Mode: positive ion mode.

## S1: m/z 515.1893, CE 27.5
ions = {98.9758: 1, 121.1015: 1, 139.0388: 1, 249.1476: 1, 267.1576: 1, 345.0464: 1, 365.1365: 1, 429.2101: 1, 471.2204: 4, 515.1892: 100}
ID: Tentative composition C25H32NaO10+.

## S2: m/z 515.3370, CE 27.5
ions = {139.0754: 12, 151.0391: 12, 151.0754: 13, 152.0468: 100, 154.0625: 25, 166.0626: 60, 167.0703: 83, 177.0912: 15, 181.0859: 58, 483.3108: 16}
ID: Tentative composition C31H47O6+. (p = 0.63).
Assigned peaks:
- 483.3108 C30H43O5+ loss of CH4O
- 181.0859 C10H13O3+
- 177.0912 C11H13O2+
- 167.0703 C9H11O3+
- 166.0626 C9H10O3+•
- 154.0625 C8H10O3+•
- 152.0468 C8H8O3+•
- 151.0754 C9H11O2+
- 151.0391 C8H7O3+
- 139.0754 C8H11O2+

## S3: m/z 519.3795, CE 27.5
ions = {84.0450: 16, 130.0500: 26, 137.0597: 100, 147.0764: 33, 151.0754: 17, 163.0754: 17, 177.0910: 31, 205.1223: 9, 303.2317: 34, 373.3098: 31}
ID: Tentative composition C30H51N2O5+. (p = 0.79).
Assigned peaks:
- 373.3098 C25H41O2+
- 303.2317 C20H31O2+
- 205.1223 C13H17O2+
- 177.0910 C11H13O2+
- 163.0754 C10H11O2+
- 151.0754 C9H11O2+
- 147.0764 C5H11N2O3+
- 137.0597 C8H9O2+
- 130.0500 C5H8NO3+
- 84.0450 C4H6NO+

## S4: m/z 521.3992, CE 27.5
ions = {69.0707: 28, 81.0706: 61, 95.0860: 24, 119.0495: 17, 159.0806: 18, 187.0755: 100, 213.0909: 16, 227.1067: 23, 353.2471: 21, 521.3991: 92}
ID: By mass alone: 95.0860 C7H11+. No confident formula. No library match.

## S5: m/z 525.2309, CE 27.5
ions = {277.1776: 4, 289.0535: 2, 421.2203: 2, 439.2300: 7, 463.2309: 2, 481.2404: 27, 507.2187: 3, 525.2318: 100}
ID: Ion C24H38NaO11+, likely [M+Na]+ of C24H38O11; structure open. (p = 0.89).
Assigned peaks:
- 525.2318 precursor
- 507.2187 C24H36NaO10+ loss of H2O
- 481.2404 C23H38NaO9+ loss of CO2
- 463.2309 C23H36NaO8+ loss of CH2O3
- 439.2300 C21H36NaO8+ loss of C3H2O3
- 421.2203 C21H34NaO7+
- 289.0535 C9H14NaO9+
- 277.1776 C15H26NaO3+

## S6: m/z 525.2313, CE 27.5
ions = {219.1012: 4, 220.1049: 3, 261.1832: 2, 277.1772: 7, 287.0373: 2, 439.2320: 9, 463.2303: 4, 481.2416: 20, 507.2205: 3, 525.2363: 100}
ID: Mass differences fit H2O to 507.2205, CO2 to 481.2416, C3H2O3 to 439.2320. Tentative formulas, best first: C24H38NaO11+, score 0.50. Top candidate: [M+Na]+ of C24H38O11. Assuming C24H38NaO11+: assigned ions: 507.2205 C24H36NaO10+, 481.2416 C23H38NaO9+, 463.2303 C23H36NaO8+, 287.0373 C9H12NaO9+, 277.1772 C15H26NaO3+, 261.1832 C15H26NaO2+, 219.1012 C13H15O3+. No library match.

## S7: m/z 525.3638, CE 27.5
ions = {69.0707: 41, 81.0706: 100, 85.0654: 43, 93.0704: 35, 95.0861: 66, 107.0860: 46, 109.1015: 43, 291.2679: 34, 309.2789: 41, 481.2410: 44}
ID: By mass alone: 109.1015 C8H13+, 107.0860 C8H11+, 95.0861 C7H11+, 93.0704 C7H9+. No confident formula. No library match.

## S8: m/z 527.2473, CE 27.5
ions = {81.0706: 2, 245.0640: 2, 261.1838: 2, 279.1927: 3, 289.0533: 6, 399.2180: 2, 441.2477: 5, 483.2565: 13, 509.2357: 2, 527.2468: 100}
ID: Ion C24H40NaO11+, likely [M+Na]+ of C24H40O11; structure open. (p = 0.72).
Assigned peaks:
- 527.2468 precursor
- 509.2357 C24H38NaO10+ loss of H2O
- 483.2565 C23H40NaO9+ loss of CO2
- 441.2477 C23H37O8+ loss of CH3NaO3
- 289.0533 C9H14NaO9+
- 279.1927 C15H28NaO3+
- 245.0640 C8H14NaO7+
- 81.0706 C6H9+

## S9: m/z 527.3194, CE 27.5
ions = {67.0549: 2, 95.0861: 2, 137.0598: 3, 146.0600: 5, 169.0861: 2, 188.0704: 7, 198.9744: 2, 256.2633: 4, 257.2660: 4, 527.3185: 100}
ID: By mass alone: 169.0861 C9H13O3+, 137.0598 C8H9O2+. No confident formula. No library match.

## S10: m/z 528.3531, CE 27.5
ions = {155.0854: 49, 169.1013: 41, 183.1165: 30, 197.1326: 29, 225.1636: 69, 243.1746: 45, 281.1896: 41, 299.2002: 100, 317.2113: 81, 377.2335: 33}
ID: By mass alone: 169.1013 C13H13+, 155.0854 C12H11+. No confident formula. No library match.

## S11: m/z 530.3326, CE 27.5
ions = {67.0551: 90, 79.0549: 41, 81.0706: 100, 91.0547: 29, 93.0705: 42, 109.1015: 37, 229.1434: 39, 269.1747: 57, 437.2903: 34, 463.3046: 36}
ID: Ion C27H48NO9+, likely [M+NH4]+ of C27H44O9; structure open. (p = 0.80).
Assigned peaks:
- 437.2903 C25H41O6+ loss of C2H7NO3
- 269.1747 C15H25O4+
- 229.1434 C12H21O4+
- 109.1015 C8H13+
- 93.0705 C7H9+
- 91.0547 C7H7+
- 81.0706 C6H9+
- 79.0549 C6H7+
- 67.0551 C5H7+

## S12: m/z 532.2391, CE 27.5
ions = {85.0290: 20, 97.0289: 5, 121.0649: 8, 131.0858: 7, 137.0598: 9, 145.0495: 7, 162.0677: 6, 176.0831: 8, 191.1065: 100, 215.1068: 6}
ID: Ion C24H38NO12+, likely [M+NH4]+ of C24H34O12; structure open. Likely class: Organooxygen compounds. (p = 0.83).
Assigned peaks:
- 215.1068 C14H15O2+
- 191.1065 C12H15O2+
- 145.0495 C6H9O4+
- 137.0598 C8H9O2+
- 131.0858 C10H11+
- 121.0649 C8H9O+
- 97.0289 C5H5O2+
- 85.0290 C4H5O2+

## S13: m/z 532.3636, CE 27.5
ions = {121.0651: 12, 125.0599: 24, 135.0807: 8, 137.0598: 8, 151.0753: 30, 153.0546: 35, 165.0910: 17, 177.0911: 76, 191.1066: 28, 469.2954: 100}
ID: Ion C31H50NO6+, likely [M+NH4]+ of C31H46O6; structure open. (p = 0.79).
Assigned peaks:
- 469.2954 C29H41O5+ loss of C2H9NO
- 191.1066 C12H15O2+
- 177.0911 C11H13O2+
- 165.0910 C10H13O2+
- 153.0546 C8H9O3+
- 151.0753 C9H11O2+
- 137.0598 C8H9O2+
- 135.0807 C9H11O+
- 125.0599 C7H9O2+
- 121.0651 C8H9O+

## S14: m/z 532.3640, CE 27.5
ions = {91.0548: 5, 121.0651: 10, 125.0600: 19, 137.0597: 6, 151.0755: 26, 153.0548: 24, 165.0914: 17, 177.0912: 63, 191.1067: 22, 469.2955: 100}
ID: Ion C31H50NO6+, likely [M+NH4]+ of C31H46O6; structure open. (p = 0.79).
Assigned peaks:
- 469.2955 C29H41O5+ loss of C2H9NO
- 191.1067 C12H15O2+
- 177.0912 C11H13O2+
- 165.0914 C10H13O2+
- 153.0548 C8H9O3+
- 151.0755 C9H11O2+
- 137.0597 C8H9O2+
- 125.0600 C7H9O2+
- 121.0651 C8H9O+
- 91.0548 C7H7+

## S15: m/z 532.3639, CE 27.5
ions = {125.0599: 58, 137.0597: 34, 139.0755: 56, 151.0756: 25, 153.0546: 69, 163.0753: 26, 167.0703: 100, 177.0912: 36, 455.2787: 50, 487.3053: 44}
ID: Ion C31H50NO6+, likely [M+NH4]+ of C31H46O6; structure open. (p = 0.85).
Assigned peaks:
- 487.3053 C29H43O6+ loss of C2H7N
- 455.2787 C28H39O5+ loss of C3H11NO
- 177.0912 C11H13O2+
- 167.0703 C9H11O3+
- 163.0753 C10H11O2+
- 153.0546 C8H9O3+
- 151.0756 C9H11O2+
- 139.0755 C8H11O2+
- 137.0597 C8H9O2+
- 125.0599 C7H9O2+

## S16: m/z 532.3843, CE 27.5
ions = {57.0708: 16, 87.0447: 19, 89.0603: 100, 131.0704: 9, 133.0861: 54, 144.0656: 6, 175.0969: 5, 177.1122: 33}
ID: Tentative composition C28H54NO8+. The call may need more than this one scan. (p = 0.65).
Assigned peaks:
- 175.0969 C8H15O4+
- 131.0704 C6H11O3+
- 87.0447 C4H7O2+
- 57.0708 C4H9+
Structure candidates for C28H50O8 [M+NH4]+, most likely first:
- CC(C)(C)CC(C)(C)c1ccc(OCCOCCOCCOCCOCCOCCOCCO)cc1, p=0.35
- other, p=0.65

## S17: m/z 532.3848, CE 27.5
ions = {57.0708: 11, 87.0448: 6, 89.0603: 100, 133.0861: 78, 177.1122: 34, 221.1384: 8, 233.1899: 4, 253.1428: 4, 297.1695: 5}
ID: Likely CC(C)(C)CC(C)(C)c1ccc(OCCOCCOCCOCCOCCOCCOCCO)cc1 (C28H50O8, [M+NH4]+). Likely class: Benzene and substituted derivatives. (p = 0.73).
Assigned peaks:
- 253.1428 C14H21O4+
- 233.1899 C16H25O+
- 87.0448 C4H7O2+
- 57.0708 C4H9+
Structure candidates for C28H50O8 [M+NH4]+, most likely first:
- CC(C)(C)CC(C)(C)c1ccc(OCCOCCOCCOCCOCCOCCOCCO)cc1, p=0.73
- other, p=0.27

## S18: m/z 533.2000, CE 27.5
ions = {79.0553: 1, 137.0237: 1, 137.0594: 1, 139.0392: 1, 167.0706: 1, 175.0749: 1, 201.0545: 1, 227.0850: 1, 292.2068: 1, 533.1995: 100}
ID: Tentative composition C25H34NaO11+. (p = 0.66).
Assigned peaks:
- 533.1995 precursor
- 227.0850 C18H11+
- 201.0545 C12H9O3+
- 175.0749 C11H11O2+
- 167.0706 C9H11O3+
- 139.0392 C7H7O3+
- 137.0594 C8H9O2+
- 137.0237 C7H5O3+
- 79.0553 C6H7+

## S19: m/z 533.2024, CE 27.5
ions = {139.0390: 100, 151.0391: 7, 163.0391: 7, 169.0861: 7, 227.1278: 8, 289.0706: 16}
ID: Tentative composition C27H33O11+. (p = 0.65).
Assigned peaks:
- 289.0706 C15H13O6+
- 227.1278 C12H19O4+
- 169.0861 C9H13O3+
- 163.0391 C9H7O3+
- 151.0391 C8H7O3+
- 139.0390 C7H7O3+

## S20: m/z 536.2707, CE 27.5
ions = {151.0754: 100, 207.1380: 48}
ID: Tentative formulas, best first: C24H42NO12+, score 0.88. Top candidate: [M+NH4]+ of C24H38O12. Assuming C24H42NO12+: fragment formulas: 207.1380 C13H19O2+, 151.0754 C9H11O2+. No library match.

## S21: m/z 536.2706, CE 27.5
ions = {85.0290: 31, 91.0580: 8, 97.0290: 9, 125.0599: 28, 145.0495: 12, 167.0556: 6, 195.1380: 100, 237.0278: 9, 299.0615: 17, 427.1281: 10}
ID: Ion C24H42NO12+, likely [M+NH4]+ of C24H38O12; structure open. (p = 0.82).
Assigned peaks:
- 299.0615 C9H15O11+
- 195.1380 C12H19O2+
- 167.0556 C5H11O6+
- 145.0495 C6H9O4+
- 125.0599 C7H9O2+
- 97.0290 C5H5O2+
- 85.0290 C4H5O2+

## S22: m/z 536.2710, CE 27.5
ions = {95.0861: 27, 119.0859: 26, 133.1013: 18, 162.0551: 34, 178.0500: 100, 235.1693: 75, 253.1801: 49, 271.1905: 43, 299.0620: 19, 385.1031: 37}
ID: Tentative composition C24H42NO12+. (p = 0.65).
Assigned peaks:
- 299.0620 C9H15O11+
- 271.1905 C15H27O4+
- 253.1801 C15H25O3+
- 235.1693 C15H23O2+
- 178.0500 C9H8NO3+
- 162.0551 C9H8NO2+
- 133.1013 C10H13+
- 119.0859 C9H11+
- 95.0861 C7H11+

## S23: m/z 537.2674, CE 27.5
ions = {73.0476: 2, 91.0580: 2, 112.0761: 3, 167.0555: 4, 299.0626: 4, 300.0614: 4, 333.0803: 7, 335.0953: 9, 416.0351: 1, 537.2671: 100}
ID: Tentative composition C26H42NaO10+. (p = 0.81).
Assigned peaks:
- 537.2671 precursor
- 335.0953 C11H20NaO10+
- 333.0803 C11H18NaO10+
- 167.0555 C5H11O6+

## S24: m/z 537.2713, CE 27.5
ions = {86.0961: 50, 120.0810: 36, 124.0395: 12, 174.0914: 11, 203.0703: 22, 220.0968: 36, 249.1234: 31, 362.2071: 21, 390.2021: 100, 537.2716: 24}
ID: Ion C29H37N4O6+, likely [M+H]+ of C29H36N4O6; structure open. (p = 0.80).
Assigned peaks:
- 537.2716 precursor
- 390.2021 C20H28N3O5+
- 362.2071 C19H28N3O4+
- 249.1234 C13H17N2O3+
- 220.0968 C12H14NO3+
- 203.0703 C12H11O3+
- 174.0914 C11H12NO+
- 124.0395 C6H6NO2+
- 120.0810 C8H10N+
- 86.0961 C5H12N+

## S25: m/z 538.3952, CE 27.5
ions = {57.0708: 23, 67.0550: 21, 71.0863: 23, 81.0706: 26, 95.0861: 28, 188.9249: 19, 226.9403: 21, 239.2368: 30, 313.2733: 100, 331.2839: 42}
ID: By mass alone: 95.0861 C7H11+. Tentative formulas, best first: C27H56NO9+, score 0.40. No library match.

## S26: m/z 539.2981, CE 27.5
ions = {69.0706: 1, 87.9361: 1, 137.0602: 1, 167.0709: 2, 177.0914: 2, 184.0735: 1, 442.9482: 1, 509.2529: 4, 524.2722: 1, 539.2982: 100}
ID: Tentative composition C30H44NaO7+. (p = 0.83).
Assigned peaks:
- 539.2982 precursor
- 509.2529 C28H38NaO7+ loss of C2H6
- 184.0735 C9H12O4+•
- 177.0914 C11H13O2+
- 167.0709 C9H11O3+
- 137.0602 C8H9O2+
- 69.0706 C5H9+
Structure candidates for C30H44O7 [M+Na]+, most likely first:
- Adynerin, COC1CC(OC2CCC3(C)C(CCC45OC46CCC(C4=CC(=O)OC4)C6(C)CCC35)C2)OC(C)C1O, p=0.26
- other, p=0.74

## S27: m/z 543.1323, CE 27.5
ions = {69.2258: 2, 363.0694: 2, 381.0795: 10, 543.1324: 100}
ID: Tentative composition C21H28NaO15+. (p = 0.54).
Assigned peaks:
- 543.1324 precursor
- 381.0795 C15H18NaO10+
- 363.0694 C15H16NaO9+

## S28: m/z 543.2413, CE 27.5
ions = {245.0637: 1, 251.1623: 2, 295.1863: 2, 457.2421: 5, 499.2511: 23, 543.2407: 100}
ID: Ion C24H40NaO12+, likely [M+Na]+ of C24H40O12; structure open. (p = 0.85).
Assigned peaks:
- 543.2407 precursor
- 499.2511 C23H40NaO10+ loss of CO2
- 457.2421 C21H38NaO9+ loss of C3H2O3
- 251.1623 C13H24NaO3+
- 245.0637 C8H14NaO7+

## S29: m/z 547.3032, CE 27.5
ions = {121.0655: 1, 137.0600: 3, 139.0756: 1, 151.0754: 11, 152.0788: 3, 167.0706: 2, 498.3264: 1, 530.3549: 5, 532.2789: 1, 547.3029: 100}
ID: By mass alone: 167.0706 C9H11O3+, 151.0754 C9H11O2+, 139.0756 C8H11O2+, 137.0600 C8H9O2+. No confident formula. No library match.

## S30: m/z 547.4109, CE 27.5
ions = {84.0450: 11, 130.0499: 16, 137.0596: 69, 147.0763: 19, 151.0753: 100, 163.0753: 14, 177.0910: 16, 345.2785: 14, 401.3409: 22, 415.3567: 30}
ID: Tentative composition C32H55N2O5+. (p = 0.65).
Assigned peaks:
- 415.3567 C28H47O2+
- 401.3409 C27H45O2+
- 345.2785 C23H37O2+
- 177.0910 C11H13O2+
- 163.0753 C10H11O2+
- 151.0753 C9H11O2+
- 147.0763 C5H11N2O3+
- 137.0596 C8H9O2+
- 130.0499 C5H8NO3+
- 84.0450 C4H6NO+

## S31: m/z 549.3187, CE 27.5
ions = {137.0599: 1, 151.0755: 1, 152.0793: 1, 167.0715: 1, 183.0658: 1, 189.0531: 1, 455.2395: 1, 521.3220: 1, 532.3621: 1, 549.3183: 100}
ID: Tentative composition C32H46NaO6+. (p = 0.52).
Assigned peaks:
- 549.3183 precursor
- 455.2395 C25H36NaO6+ loss of C7H10
- 189.0531 C9H10NaO3+
- 183.0658 C9H11O4+
- 151.0755 C9H11O2+
- 137.0599 C8H9O2+

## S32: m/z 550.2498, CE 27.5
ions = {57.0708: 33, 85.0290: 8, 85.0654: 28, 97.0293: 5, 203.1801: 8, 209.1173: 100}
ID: Ion C24H40NO13+, likely [M+NH4]+ of C24H36O13; structure open. (p = 0.83).
Assigned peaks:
- 209.1173 C12H17O3+
- 203.1801 C15H23+
- 97.0293 C5H5O2+
- 85.0654 C5H9O+
- 85.0290 C4H5O2+
- 57.0708 C4H9+

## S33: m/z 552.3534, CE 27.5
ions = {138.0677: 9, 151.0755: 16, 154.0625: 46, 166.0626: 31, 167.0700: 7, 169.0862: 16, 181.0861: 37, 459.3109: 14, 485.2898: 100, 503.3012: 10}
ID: Tentative composition C30H50NO8+. (p = 0.60).
Assigned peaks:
- 503.3012 C29H43O7+ loss of CH7NO
- 485.2898 C29H41O6+ loss of CH9NO2
- 459.3109 C28H43O5+ loss of C2H7NO3
- 181.0861 C10H13O3+
- 169.0862 C9H13O3+
- 167.0700 C9H11O3+
- 166.0626 C9H10O3+•
- 154.0625 C8H10O3+•
- 151.0755 C9H11O2+

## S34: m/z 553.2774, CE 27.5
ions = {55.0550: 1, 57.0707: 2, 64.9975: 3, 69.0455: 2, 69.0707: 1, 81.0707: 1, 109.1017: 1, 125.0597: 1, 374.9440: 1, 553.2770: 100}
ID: Tentative composition C30H42NaO8+. (p = 0.78).
Assigned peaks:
- 553.2770 precursor
- 125.0597 C7H9O2+
- 109.1017 C8H13+
- 81.0707 C6H9+
- 69.0707 C5H9+
- 57.0707 C4H9+
- 55.0550 C4H7+

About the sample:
Study organism: Ardisia japonica
Instrument: Q Exactive
Title: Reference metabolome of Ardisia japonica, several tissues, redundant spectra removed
